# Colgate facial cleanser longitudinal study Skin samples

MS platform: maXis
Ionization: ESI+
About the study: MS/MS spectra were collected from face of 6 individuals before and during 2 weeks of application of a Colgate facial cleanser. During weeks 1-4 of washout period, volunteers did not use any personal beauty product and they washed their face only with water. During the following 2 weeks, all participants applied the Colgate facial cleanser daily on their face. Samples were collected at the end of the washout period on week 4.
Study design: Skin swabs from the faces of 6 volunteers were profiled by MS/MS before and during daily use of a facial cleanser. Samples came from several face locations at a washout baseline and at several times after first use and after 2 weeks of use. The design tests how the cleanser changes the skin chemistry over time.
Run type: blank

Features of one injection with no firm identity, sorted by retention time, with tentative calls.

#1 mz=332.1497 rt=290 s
95.0836, int 14
105.0335, int 11 = C7H5O+
109.0686, int 16
149.0595, int 100 = C9H9O2+
161.1333, int 17 = C12H17+
173.0841, int 16
173.1106, int 18
177.1277, int 19 = C12H17O+
189.1281, int 22 = C13H17O+
193.0492, int 15 = C10H9O4+
245.1016, int 15
273.2032, int 12
279.1953, int 12
297.2392, int 26
308.8943, int 11
315.1333, int 20
316.2131, int 15
330.2226, int 18
Annotation: Best ion formula, uncertain: C18H22NO5+.
Structure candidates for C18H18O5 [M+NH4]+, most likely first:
Diethylene glycol dibenzoate, O=C(OCCOCCOC(=O)c1ccccc1)c1ccccc1 0.18
other 0.82

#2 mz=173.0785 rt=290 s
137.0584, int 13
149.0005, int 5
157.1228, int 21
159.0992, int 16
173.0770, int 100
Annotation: Best ion formula, uncertain: C6H14NaO4+. This scan alone may not settle the call.

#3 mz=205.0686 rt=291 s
83.0729, int 3
99.0050, int 100 = C2H4NaO3+
133.0169, int 6
157.0464, int 5 = C5H10NaO4+ (CH4O2 lost)
169.0915, int 8
170.1613, int 9
175.0210, int 44 = C4H8NaO6+ (C2H6 lost)
177.0896, int 5
181.9492, int 6
187.1011, int 9
205.0698, int 44 = C6H14NaO6+ (precursor)
Annotation: Best ion formula, uncertain: C6H14NaO6+. This scan alone may not settle the call.

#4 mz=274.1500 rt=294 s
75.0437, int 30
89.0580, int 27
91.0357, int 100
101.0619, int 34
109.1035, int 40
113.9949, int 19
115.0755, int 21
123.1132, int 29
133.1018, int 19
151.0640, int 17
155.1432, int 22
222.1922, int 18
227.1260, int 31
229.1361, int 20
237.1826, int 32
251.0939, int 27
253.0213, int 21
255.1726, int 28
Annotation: Low-mass fragments fit 75.0437 C3H7O2+.

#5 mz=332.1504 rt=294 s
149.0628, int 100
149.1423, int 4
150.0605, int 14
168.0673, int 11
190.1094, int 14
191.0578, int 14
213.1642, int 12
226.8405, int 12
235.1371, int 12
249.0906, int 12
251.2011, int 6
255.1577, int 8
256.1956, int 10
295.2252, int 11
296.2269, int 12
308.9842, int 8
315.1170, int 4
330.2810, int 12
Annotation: Best ion formula, uncertain: C18H22NO5+. This scan alone may not settle the call. Some main peaks are unassigned, so the spectrum may be mixed.

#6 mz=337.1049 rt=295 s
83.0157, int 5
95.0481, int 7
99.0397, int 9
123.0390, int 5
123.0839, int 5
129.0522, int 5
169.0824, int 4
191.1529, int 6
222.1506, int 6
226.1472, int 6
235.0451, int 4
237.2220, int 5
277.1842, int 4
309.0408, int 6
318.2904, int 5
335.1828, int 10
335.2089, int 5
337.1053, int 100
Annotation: Ion formula C18H18NaO5+; adduct and structure open. Another ion of the same compound would help confirm this.

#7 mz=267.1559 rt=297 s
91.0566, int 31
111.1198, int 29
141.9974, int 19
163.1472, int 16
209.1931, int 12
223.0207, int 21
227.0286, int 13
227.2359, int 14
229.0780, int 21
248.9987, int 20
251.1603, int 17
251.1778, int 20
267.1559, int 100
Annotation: Best ion formula, uncertain: C13H24NaO4+. This scan alone may not settle the call.

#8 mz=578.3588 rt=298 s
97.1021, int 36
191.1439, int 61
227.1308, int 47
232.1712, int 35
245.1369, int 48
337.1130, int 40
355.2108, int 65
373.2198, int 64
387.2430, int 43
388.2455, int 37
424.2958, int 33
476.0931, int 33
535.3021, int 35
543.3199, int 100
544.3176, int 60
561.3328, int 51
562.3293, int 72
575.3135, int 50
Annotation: Losses from the precursor: NH3 to 561.3328, H2O + NH3 to 543.3199. Low-mass fragments fit 97.1021 C7H13+. Tentative formulas, best first: C31H52N3O5S+ (82% of fragment height).

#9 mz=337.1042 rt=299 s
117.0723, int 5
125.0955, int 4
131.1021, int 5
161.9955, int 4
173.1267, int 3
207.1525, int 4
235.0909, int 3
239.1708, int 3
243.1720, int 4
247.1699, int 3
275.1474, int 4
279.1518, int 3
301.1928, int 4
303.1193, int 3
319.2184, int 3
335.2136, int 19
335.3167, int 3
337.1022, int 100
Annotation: Best ion formula, uncertain: C18H18NaO5+. Another ion of the same compound would help confirm this.

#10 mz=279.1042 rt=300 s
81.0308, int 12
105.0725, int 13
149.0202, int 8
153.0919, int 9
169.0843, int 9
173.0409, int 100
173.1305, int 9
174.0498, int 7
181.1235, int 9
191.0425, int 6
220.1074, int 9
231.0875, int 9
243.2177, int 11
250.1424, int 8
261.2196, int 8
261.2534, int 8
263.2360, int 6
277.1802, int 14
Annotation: Low-mass fragments fit 153.0919 C9H13O2+. Tentative formulas, best first: C15H19O3S+ (50% of fragment height).

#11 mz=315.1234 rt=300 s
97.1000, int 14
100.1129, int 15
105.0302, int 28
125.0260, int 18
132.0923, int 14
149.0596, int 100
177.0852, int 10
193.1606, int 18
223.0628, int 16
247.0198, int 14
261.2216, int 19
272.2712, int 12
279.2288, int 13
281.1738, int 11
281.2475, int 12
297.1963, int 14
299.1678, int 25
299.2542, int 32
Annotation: Likely Diethylene glycol dibenzoate, O=C(OCCOCCOC(=O)c1ccccc1)c1ccccc1 (C18H18O5, [M+H]+). Some main peaks are unassigned, so the spectrum may be mixed.

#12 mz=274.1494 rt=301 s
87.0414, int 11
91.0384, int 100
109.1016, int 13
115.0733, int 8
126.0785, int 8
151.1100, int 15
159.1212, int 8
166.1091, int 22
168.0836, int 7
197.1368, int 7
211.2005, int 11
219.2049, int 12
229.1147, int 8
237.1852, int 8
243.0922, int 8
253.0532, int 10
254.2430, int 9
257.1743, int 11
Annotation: Low-mass fragments fit 109.1016 C8H13+.

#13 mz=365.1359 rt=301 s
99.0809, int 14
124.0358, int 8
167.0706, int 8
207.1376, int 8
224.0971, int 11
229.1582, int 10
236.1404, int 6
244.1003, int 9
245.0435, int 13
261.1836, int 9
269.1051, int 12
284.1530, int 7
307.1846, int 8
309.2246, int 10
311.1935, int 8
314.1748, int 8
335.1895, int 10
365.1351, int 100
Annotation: Best ion formula, uncertain: C20H22NaO5+. Another ion of the same compound would help confirm this.

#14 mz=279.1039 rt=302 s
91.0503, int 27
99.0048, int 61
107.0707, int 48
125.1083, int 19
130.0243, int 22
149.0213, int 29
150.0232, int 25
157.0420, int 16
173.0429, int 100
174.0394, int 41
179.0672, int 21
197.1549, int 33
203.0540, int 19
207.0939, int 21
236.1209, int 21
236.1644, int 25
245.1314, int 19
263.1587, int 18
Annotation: Low-mass fragments fit 125.1083 C7H13N2+, 107.0707 C4H11O3+.

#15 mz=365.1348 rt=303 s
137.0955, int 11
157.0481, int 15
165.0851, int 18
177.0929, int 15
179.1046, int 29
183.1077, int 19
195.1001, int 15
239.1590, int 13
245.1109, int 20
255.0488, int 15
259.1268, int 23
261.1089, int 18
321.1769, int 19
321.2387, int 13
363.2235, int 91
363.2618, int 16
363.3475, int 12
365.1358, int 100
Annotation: Best ion formula, uncertain: C20H22NaO5+. Another ion of the same compound would help confirm this. Some main peaks are unassigned, so the spectrum may be mixed.

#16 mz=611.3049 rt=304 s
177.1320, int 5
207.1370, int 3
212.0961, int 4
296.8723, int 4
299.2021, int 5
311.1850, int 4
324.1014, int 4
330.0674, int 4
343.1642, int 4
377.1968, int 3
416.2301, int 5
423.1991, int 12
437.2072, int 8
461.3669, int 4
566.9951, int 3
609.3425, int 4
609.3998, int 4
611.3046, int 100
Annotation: Ion formula C29H48NaO12+; adduct and structure open. Another ion of the same compound would help confirm this.

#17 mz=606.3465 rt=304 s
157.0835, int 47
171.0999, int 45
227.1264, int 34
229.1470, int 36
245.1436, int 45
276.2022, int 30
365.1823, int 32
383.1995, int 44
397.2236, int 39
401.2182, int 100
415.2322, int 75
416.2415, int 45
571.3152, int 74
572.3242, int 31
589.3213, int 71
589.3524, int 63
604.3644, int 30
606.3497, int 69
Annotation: Best ion formula, uncertain: C29H52NO12+. Another ion of the same compound would help confirm this.

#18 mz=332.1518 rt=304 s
105.0288, int 7
149.0596, int 100 = C9H9O2+
150.0664, int 5
158.9654, int 14
173.1213, int 11
183.0997, int 14
184.8080, int 3
190.1150, int 14
210.1452, int 9
259.1187, int 15
296.2350, int 26
315.2331, int 9
316.2508, int 9
Annotation: Best ion formula, uncertain: C15H26NO5S+. This scan alone may not settle the call.

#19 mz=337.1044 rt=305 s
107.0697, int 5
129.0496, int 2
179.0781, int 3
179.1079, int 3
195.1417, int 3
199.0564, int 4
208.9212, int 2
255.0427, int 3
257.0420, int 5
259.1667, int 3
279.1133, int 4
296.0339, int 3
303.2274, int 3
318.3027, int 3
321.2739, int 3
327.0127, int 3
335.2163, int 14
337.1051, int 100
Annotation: Best ion formula, uncertain: C18H18NaO5+. Another ion of the same compound would help confirm this.

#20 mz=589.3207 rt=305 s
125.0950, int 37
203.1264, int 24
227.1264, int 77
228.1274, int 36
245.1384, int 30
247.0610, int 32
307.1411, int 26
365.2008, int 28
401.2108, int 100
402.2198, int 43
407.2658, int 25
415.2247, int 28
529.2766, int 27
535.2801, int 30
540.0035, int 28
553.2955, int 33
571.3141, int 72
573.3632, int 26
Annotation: Ion formula C29H49O12+; adduct and structure open. This scan alone may not settle the call.

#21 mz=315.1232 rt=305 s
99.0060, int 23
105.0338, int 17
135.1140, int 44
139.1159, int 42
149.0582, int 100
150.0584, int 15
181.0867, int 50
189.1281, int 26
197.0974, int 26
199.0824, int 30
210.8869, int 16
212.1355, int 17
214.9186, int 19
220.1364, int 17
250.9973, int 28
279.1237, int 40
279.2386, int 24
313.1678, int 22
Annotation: Best ion formula, uncertain: C18H19O5+. This scan alone may not settle the call.

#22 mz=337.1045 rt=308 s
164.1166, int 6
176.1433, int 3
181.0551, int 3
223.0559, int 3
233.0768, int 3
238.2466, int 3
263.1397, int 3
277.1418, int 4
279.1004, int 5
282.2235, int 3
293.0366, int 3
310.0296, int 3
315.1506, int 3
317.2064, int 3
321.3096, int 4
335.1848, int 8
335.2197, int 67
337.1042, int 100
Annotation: Best ion formula, uncertain: C18H18NaO5+. Another ion of the same compound would help confirm this.

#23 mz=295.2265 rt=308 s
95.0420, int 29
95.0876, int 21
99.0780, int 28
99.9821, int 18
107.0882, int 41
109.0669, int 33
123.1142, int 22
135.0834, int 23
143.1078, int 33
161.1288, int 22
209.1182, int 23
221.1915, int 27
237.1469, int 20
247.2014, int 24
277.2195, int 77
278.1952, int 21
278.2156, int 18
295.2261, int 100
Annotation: Best ion formula, uncertain: C18H31O3+.

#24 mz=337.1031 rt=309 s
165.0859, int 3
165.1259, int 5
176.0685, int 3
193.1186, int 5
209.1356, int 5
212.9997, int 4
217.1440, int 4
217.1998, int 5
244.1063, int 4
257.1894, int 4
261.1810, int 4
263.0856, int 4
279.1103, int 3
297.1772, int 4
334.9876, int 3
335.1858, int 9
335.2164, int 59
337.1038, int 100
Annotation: Best ion formula, uncertain: C18H18NaO5+. Another ion of the same compound would help confirm this.

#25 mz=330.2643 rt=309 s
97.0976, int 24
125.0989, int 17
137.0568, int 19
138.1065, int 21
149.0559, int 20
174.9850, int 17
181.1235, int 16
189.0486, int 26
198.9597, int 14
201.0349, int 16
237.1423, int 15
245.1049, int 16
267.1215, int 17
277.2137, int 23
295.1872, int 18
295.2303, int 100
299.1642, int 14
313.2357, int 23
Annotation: Best ion formula, uncertain: C18H36NO4+. Some main peaks are unassigned, so the spectrum may be mixed.
